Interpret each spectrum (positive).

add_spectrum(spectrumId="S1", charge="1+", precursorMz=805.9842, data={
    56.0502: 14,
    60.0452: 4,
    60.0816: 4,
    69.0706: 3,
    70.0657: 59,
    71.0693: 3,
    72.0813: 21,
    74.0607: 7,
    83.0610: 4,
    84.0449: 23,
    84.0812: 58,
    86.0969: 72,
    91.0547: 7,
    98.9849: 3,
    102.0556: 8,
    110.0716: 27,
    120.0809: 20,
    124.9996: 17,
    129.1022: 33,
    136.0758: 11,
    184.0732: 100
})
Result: Small ions: 120.0809 C8H10N+, 110.0716 C5H8N3+, 102.0556 C4H8NO2+, 91.0547 C7H7+, 86.0969 C5H12N+, 84.0812 C5H10N+, 84.0449 C4H6NO+, 74.0607 C3H8NO+, 72.0813 C4H10N+, 70.0657 C4H8N+, 56.0502 C3H6N+. Formula: undetermined. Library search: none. Retention 365 s.

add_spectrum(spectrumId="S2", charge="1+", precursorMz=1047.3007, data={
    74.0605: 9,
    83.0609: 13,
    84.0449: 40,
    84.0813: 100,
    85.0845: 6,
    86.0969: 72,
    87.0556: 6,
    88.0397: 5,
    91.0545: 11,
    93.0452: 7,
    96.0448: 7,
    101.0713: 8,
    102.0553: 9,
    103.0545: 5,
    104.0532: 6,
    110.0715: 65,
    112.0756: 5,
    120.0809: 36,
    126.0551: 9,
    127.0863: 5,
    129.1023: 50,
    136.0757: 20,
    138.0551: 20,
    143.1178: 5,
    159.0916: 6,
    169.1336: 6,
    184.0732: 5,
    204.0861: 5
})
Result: Small ions: 159.0916 C10H11N2+, 120.0809 C8H10N+, 110.0715 C5H8N3+, 103.0545 C8H7+, 102.0553 C4H8NO2+, 101.0713 C4H9N2O+, 96.0448 C5H6NO+, 93.0452 C5H5N2+, 91.0545 C7H7+, 88.0397 C3H6NO2+, 87.0556 C3H7N2O+, 86.0969 C5H12N+, 84.0813 C5H10N+, 84.0449 C4H6NO+, 83.0609 C4H7N2+, 74.0605 C3H8NO+. Formula: undetermined. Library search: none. Retention 360 s.

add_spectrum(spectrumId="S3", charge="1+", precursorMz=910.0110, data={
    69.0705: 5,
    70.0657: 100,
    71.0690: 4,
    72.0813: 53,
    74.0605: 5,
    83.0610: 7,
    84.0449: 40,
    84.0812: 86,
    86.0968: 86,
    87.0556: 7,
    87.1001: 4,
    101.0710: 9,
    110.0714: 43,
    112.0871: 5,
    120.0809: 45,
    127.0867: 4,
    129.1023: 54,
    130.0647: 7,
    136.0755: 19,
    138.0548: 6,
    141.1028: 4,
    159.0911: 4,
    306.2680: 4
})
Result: Small ions: 120.0809 C8H10N+, 110.0714 C5H8N3+, 101.0710 C4H9N2O+, 87.0556 C3H7N2O+, 86.0968 C5H12N+, 84.0812 C5H10N+, 84.0449 C4H6NO+, 83.0610 C4H7N2+, 72.0813 C4H10N+, 70.0657 C4H8N+. Formula: undetermined. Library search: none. Retention 369 s.

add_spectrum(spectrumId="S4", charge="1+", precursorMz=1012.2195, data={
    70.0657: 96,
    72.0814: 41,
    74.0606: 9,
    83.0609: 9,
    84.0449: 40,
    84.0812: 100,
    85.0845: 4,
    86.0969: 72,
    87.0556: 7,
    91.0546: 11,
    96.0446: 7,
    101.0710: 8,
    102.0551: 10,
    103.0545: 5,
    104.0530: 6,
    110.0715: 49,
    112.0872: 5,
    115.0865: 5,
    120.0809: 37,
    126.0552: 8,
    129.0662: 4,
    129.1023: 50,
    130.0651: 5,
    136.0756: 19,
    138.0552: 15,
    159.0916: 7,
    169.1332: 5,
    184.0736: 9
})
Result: Small ions: 159.0916 C10H11N2+, 120.0809 C8H10N+, 115.0865 C5H11N2O+, 110.0715 C5H8N3+, 102.0551 C4H8NO2+, 101.0710 C4H9N2O+, 96.0446 C5H6NO+, 91.0546 C7H7+, 87.0556 C3H7N2O+, 86.0969 C5H12N+, 84.0812 C5H10N+, 84.0449 C4H6NO+, 83.0609 C4H7N2+, 74.0606 C3H8NO+, 72.0814 C4H10N+, 70.0657 C4H8N+. Formula: undetermined. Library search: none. Retention 358 s.

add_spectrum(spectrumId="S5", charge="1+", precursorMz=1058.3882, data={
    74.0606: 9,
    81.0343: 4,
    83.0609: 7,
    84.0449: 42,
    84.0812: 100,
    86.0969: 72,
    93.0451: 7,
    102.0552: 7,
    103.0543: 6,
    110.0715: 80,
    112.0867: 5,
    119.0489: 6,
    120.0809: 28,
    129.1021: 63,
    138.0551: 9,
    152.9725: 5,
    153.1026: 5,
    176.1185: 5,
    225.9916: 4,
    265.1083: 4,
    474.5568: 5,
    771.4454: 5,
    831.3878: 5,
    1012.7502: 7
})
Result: Small ions: 120.0809 C8H10N+, 112.0867 C5H10N3+, 110.0715 C5H8N3+, 103.0543 C8H7+, 102.0552 C4H8NO2+, 93.0451 C5H5N2+, 86.0969 C5H12N+, 84.0812 C5H10N+, 84.0449 C4H6NO+, 83.0609 C4H7N2+, 74.0606 C3H8NO+. Formula: undetermined. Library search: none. Retention 374 s.

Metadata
Organism or sample type: Mus musculus
Acquired on: Q Exactive
Preparation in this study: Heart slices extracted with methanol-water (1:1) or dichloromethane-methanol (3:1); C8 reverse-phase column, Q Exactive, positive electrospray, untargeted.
Latitude and longitude as deposited: 35.19 N, 97.44 W
Method: C8 column, positive mode, Q Exactive
Material: heart slices
Extract: methanol-water (1:1)
Data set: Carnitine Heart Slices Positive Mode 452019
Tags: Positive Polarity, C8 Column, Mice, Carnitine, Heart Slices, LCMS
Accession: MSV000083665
